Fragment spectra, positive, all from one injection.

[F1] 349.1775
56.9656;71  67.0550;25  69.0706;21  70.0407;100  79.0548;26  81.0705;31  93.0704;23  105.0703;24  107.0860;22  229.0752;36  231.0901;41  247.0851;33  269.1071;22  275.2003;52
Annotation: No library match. No formula scored well. Fragments with one fitting formula: 107.0860 C8H11+, 105.0703 C8H9+, 93.0704 C7H9+, 81.0705 C6H9+, 79.0548 C6H7+. CE 27.5.

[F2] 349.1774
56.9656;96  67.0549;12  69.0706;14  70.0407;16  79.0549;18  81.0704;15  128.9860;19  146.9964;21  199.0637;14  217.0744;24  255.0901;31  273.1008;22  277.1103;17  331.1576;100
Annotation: Likely calcium adduct ion: CaC14H31NO6+. CE 27.5.

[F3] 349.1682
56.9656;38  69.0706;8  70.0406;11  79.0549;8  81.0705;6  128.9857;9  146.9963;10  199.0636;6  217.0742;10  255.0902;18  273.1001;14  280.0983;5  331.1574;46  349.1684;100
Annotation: Likely calcium adduct ion: CaC18H29O4+. CE 27.5.

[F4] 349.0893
70.0657;3  81.0706;14[C6H9+]  84.0450;11  86.9904;3  87.0269;6  107.0495;3[C7H7O+]  119.0495;3[C8H7O+]  122.0272;11  147.0440;9[C9H7O2+]  185.0420;53[C6H10NaO5+ loss of C9H8O3]  187.0366;14[C9H8NaO3+ loss of C6H10O5]  202.0897;16  203.0737;4  349.0893;100[precursor]
Annotation: Tentatively Coumaroyl Hexoside, O=C(C=Cc1ccc(O)cc1)OC1OC(CO)C(O)C(O)C1O or a related isomer (C15H18O8, [M+Na]+). CE 27.5.
Chance of each structure for C15H18O8 [M+Na]+: Coumaroyl Hexoside, O=C(C=Cc1ccc(O)cc1)OC1OC(CO)C(O)C(O)C1O (10%); not listed (90%)

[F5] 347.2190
57.0708;1[C4H9+]  67.0549;1[C5H7+]  69.0705;1[C5H9+]  81.0704;1[C6H9+]  95.0860;1[C7H11+]  98.9995;1  105.0699;1[C8H9+]  135.0799;1[C9H11O+]  193.1216;1  235.1306;1[C12H20NaO3+ loss of C7H12O]  249.1458;1[C13H22NaO3+ loss of C6H10O]  347.2190;100[precursor]
Annotation: Likely formula C19H32O4 ([M+Na]+, ion C19H32NaO4+). CE 27.5.
Chance of each structure for C19H32O4 [M+Na]+: Protolichesterinic acid, C=C1C(=O)OC(CCCCCCCCCCCCC)C1C(=O)O (10%); not listed (90%)

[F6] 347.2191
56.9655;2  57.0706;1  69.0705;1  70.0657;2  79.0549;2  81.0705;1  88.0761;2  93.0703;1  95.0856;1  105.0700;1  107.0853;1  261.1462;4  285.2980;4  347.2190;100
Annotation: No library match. No formula scored well. Fragments with one fitting formula: 107.0853 C8H11+, 105.0700 C8H9+, 95.0856 C7H11+, 93.0703 C7H9+, 88.0761 C4H10NO+, 81.0705 C6H9+, 79.0549 C6H7+, 70.0657 C4H8N+, 69.0705 C5H9+. Often a marker: 70.0657 (proline immonium); isomers are possible. CE 27.5.

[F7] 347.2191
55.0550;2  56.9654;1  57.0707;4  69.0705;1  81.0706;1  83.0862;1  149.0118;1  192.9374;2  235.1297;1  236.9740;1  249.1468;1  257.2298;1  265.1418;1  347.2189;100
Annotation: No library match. No formula scored well. Fragments with one fitting formula: 83.0862 C6H11+, 81.0706 C6H9+, 69.0705 C5H9+. CE 27.5.

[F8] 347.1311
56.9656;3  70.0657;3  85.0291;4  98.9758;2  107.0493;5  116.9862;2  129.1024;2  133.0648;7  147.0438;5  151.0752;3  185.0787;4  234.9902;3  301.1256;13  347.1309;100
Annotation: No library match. Tentative formulas, best first: C11H19N6O7+, score 0.08. Neutral losses: CH2O2 to 301.1256, C6H10O5 to 185.0787. Fragments with one fitting formula: 133.0648 C9H9O+, 129.1024 C6H13N2O+, 107.0493 C7H7O+, 85.0291 C4H5O2+, 70.0657 C4H8N+. Often a marker: 70.0657 (proline immonium); isomers are possible. CE 27.5.

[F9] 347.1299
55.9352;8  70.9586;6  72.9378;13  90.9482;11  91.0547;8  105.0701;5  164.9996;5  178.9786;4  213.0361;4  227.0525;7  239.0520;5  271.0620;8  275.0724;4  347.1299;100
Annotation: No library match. No formula scored well. Fragments with one fitting formula: 105.0701 C8H9+, 91.0547 C7H7+. Often a marker: 91.0547 (benzyl or tropylium); isomers are possible. CE 27.5.

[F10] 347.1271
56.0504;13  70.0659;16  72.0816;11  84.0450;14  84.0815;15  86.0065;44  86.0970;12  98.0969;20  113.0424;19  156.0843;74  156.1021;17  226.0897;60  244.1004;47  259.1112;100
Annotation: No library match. Tentative formulas, best first: C14H23N2O6S+, score 0.77. If right, neutral C14H22N2O6S, [M+H]+. Assuming C14H23N2O6S+: fragments: 259.1112 C11H19N2O3S+, 244.1004 C11H18NO3S+, 226.0897 C11H16NO2S+, 156.1021 C8H14NO2+, 156.0843 C8H14NS+, 113.0424 C6H9S+, 98.0969 C6H12N+, 86.0970 C5H12N+, 86.0065 C3H4NS+, 84.0815 C5H10N+, 84.0450 C4H6NO+, 72.0816 C4H10N+, 70.0659 C4H8N+, 56.0504 C3H6N+. CE 27.5.

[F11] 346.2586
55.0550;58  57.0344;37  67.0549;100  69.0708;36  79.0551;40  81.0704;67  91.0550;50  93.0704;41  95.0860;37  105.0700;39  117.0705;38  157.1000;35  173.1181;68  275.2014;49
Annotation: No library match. Tentative formulas, best first: C18H36NO5+, score 0.47. Fragments with one fitting formula: 173.1181 C9H17O3+, 117.0705 C9H9+, 105.0700 C8H9+, 95.0860 C7H11+, 93.0704 C7H9+, 91.0550 C7H7+, 81.0704 C6H9+. Often a marker: 91.0550 (benzyl or tropylium); isomers are possible. CE 27.5.

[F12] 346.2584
67.0550;14[C5H7+]  69.0706;11[C5H9+]  70.0407;100  79.0548;12[C6H7+]  81.0705;18[C6H9+]  91.0546;12[C7H7+]  93.0704;12[C7H9+]  98.9758;19  116.9861;16  134.9967;12  149.0118;9  177.0071;13  191.0226;12  275.2007;9[C18H27O2+ loss of H9NO3]
Annotation: Likely formula C18H32O5 ([M+NH4]+, ion C18H36NO5+). CE 27.5.

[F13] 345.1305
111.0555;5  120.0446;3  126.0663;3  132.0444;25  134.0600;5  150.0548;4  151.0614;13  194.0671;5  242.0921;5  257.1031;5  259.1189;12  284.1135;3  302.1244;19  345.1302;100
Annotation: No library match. No formula scored well. Fragments with one fitting formula: 151.0614 C6H7N4O+, 134.0600 C8H8NO+, 132.0444 C8H6NO+, 126.0663 C5H8N3O+, 111.0555 C5H7N2O+. CE 27.5.

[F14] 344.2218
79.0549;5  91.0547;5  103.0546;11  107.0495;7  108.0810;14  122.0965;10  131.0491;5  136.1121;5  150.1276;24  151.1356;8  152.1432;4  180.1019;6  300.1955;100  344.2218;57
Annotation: Composition C21H30NO3+; not identified further. CE 27.5.

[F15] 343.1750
69.0343;23[C4H5O+]  85.0290;57[C4H5O2+]  95.0497;26[C6H7O+]  95.0608;21  97.0290;16[C5H5O2+]  107.0496;45[C7H7O+]  125.0599;33[C7H9O2+]  127.0391;14[C6H7O3+]  131.0815;23  145.0496;15[C6H9O4+ loss of C11H18O3]  145.1014;14[C11H13+ loss of C6H14O7]  163.1118;100[C11H15O+ loss of C6H12O6]  181.1224;32[C11H17O2+ loss of C6H10O5]  325.2323;13
Annotation: Likely formula C17H26O7 ([M+H]+, ion C17H27O7+). CE 27.5.
Chance of each structure for C17H26O7 [M+H]+: Jasmolone glucoside, CCC=CCC1=C(C)C(OC2OC(CO)C(O)C(O)C2O)CC1=O (13%); not listed (87%)

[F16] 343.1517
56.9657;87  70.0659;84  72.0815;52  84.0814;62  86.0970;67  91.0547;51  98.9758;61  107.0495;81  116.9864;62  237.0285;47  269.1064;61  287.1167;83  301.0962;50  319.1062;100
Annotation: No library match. No formula scored well. Fragments with one fitting formula: 107.0495 C7H7O+, 91.0547 C7H7+, 86.0970 C5H12N+, 84.0814 C5H10N+, 72.0815 C4H10N+. Often a marker: 91.0547 (benzyl or tropylium), 84.0814 (lysine or pipecolate immonium); isomers are possible. CE 27.5.

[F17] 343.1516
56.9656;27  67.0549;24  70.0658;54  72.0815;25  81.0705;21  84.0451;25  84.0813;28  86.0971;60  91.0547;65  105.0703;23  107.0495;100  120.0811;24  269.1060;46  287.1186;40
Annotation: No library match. No formula scored well. Fragments with one fitting formula: 120.0811 C8H10N+, 107.0495 C7H7O+, 105.0703 C8H9+, 91.0547 C7H7+, 86.0971 C5H12N+, 84.0813 C5H10N+, 84.0451 C4H6NO+, 81.0705 C6H9+, 70.0658 C4H8N+, 67.0549 C5H7+. Often a marker: 120.0811 (phenylalanine immonium), 91.0547 (benzyl or tropylium), 84.0813 (lysine or pipecolate immonium); isomers are possible. CE 27.5.

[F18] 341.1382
137.0597;100[C8H9O2+]  175.0755;20[C11H11O2+ loss of C9H10O3]  187.0753;28[C12H11O2+ loss of C8H10O3]  203.0855;15[C16H11+ loss of C4H10O5]  211.0750;19[C14H11O2+ loss of C6H10O3]  227.0702;16[C14H11O3+ loss of C6H10O2]  231.0801;14[C17H11O+ loss of C3H10O4]  248.0831;24[C17H12O2+•]  263.1064;17[C18H15O2+ loss of C2H6O3]  270.0885;26[C16H14O4+•]  271.0961;40  291.1012;56  323.1276;34  341.1372;21[precursor]
Annotation: [M+H-H2O]+ of C20H22O6; best candidate, uncertain: pinoresinol, COc1cc(C2OCC3C(c4ccc(O)c(OC)c4)OCC23)ccc1O. CE 27.5.
Chance of each structure for C20H22O6 [M+H-H2O]+: pinoresinol, COc1cc(C2OCC3C(c4ccc(O)c(OC)c4)OCC23)ccc1O (69%); COc1cc(C2c3cc(O)c(OC)cc3CC3C(O)OCC23)ccc1O (8%); COc1cc(C2c3cc(O)c(OC)cc3C(O)C3COCC23)ccc1O (7%); not listed (16%)

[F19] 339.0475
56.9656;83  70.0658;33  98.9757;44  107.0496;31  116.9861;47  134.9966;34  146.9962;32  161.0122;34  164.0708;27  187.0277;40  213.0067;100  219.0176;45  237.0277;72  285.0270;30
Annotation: Likely calcium adduct ion: CaC9H17NO10+. CE 27.5.

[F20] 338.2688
62.0609;94[C2H8NO+]  67.0551;28[C5H7+]  71.0863;23[C5H11+]  79.0549;18[C6H7+]  81.0706;29[C6H9+]  93.0704;23[C7H9+]  95.0860;21[C7H11+]  99.0809;17[C6H11O+]  107.0861;11[C8H11+]  179.1431;13[C12H19O+ loss of C8H17NO2]  222.1849;19[C14H24NO+ loss of C6H12O2]  240.1959;27[C14H26NO2+ loss of C6H10O]  320.2583;100[C20H34NO2+ loss of H2O]  338.2695;25[precursor]
Annotation: Probably NAE 18:3;O, C20H35NO3, as [M+H]+. CE 27.5.

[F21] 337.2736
55.0551;37[C4H7+]  57.0342;22[C3H5O+]  67.0551;100[C5H7+]  69.0707;46[C5H9+]  79.0548;21[C6H7+]  81.0706;90[C6H9+]  83.0861;22[C6H11+]  91.0549;15[C7H7+]  93.0704;21[C7H9+]  95.0861;86[C7H11+]  105.0704;14[C8H9+]  109.1015;31[C8H13+]  121.1013;18[C9H13+]  337.2741;71[precursor]
Annotation: Probably MG 18:2, C21H38O4, as [M+H-H2O]+. CE 27.5.

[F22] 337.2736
55.0551;48[C4H7+]  57.0344;30[C3H5O+]  67.0551;100[C5H7+]  69.0707;58[C5H9+]  79.0549;27[C6H7+]  81.0706;98[C6H9+]  83.0862;26[C6H11+]  91.0548;17[C7H7+]  93.0705;26[C7H9+]  95.0861;74[C7H11+]  97.1018;13[C7H13+]  107.0859;12[C8H11+]  109.1016;26[C8H13+]  337.2737;83[precursor]
Annotation: Probably MG 18:2, C21H38O4, as [M+H-H2O]+. CE 27.5.

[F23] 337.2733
55.0551;48[C4H7+]  57.0344;31[C3H5O+]  67.0550;100[C5H7+]  69.0707;54[C5H9+]  79.0549;27[C6H7+]  81.0705;87[C6H9+]  83.0861;26[C6H11+]  91.0548;18[C7H7+]  93.0704;24[C7H9+]  95.0860;65[C7H11+]  97.1017;12[C7H13+]  107.0859;11[C8H11+]  109.1015;23[C8H13+]  337.2735;79[precursor]
Annotation: Probably MG 18:2, C21H38O4, as [M+H-H2O]+. CE 27.5.

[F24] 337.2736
55.0551;47[C4H7+]  57.0344;30[C3H5O+]  67.0551;97[C5H7+]  69.0707;52[C5H9+]  79.0549;26[C6H7+]  81.0706;98[C6H9+]  83.0862;30[C6H11+]  91.0548;16[C7H7+]  93.0705;24[C7H9+]  95.0861;77[C7H11+]  97.1016;15[C7H13+]  107.0860;13[C8H11+]  109.1016;32[C8H13+]  337.2737;100[precursor]
Annotation: Probably MG 18:2, C21H38O4, as [M+H-H2O]+. CE 27.5.

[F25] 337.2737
55.0551;51[C4H7+]  57.0344;33[C3H5O+]  67.0550;99[C5H7+]  69.0707;52[C5H9+]  79.0549;27[C6H7+]  81.0706;100[C6H9+]  83.0862;31[C6H11+]  91.0547;16[C7H7+]  93.0704;26[C7H9+]  95.0860;72[C7H11+]  107.0860;15[C8H11+]  109.1015;33[C8H13+]  121.1013;13[C9H13+]  337.2737;98[precursor]
Annotation: Probably MG 18:2, C21H38O4, as [M+H-H2O]+. CE 27.5.

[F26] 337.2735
55.0551;45[C4H7+]  57.0344;31[C3H5O+]  67.0551;96[C5H7+]  69.0707;51[C5H9+]  79.0549;22[C6H7+]  81.0706;92[C6H9+]  83.0862;29[C6H11+]  91.0548;16[C7H7+]  93.0705;23[C7H9+]  95.0861;71[C7H11+]  97.1016;15[C7H13+]  107.0861;12[C8H11+]  109.1015;28[C8H13+]  337.2736;100[precursor]
Annotation: Probably MG 18:2, C21H38O4, as [M+H-H2O]+. CE 27.5.

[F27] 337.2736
55.0551;48[C4H7+]  57.0344;30[C3H5O+]  67.0551;100[C5H7+]  69.0707;58[C5H9+]  79.0549;27[C6H7+]  81.0706;98[C6H9+]  83.0862;26[C6H11+]  91.0548;17[C7H7+]  93.0705;26[C7H9+]  95.0861;74[C7H11+]  97.1018;13[C7H13+]  107.0859;12[C8H11+]  109.1016;26[C8H13+]  337.2737;83[precursor]
Annotation: Probably MG 18:2, C21H38O4, as [M+H-H2O]+. CE 27.5.

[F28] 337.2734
55.0551;44[C4H7+]  57.0344;29[C3H5O+]  67.0550;100[C5H7+]  69.0707;54[C5H9+]  79.0549;25[C6H7+]  81.0705;94[C6H9+]  83.0862;26[C6H11+]  91.0549;15[C7H7+]  93.0704;24[C7H9+]  95.0861;69[C7H11+]  97.1017;16[C7H13+]  107.0860;12[C8H11+]  109.1016;31[C8H13+]  337.2735;98[precursor]
Annotation: Probably MG 18:2, C21H38O4, as [M+H-H2O]+. CE 27.5.

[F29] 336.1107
57.0707;33[C4H9+]  69.0706;100[C5H9+]  70.0407;5  70.0784;6  91.0548;8[C7H7+]  115.0756;21[C6H11O2+]  126.9946;10[C6H4ClO+]  129.0102;14[C6H6ClO+]  141.0101;21[C7H6ClO+ loss of C9H13N3O2]  152.0453;6[C6H6N3O2+ loss of C10H13ClO]  155.0257;8[C8H8ClO+ loss of C8H11N3O2]  166.0974;5[C8H12N3O+ loss of C8H7ClO2]  197.0728;72[C11H14ClO+ loss of C5H5N3O2]  336.1110;16[precursor]
Annotation: Ion formula probably C16H19ClN3O3+. CE 27.5.

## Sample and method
Organism listed for the study: Cucurbita moschata
Instrument: Q Exactive
Dataset: Reference metabolome of Cucurbita moschata, several tissues, redundant spectra removed
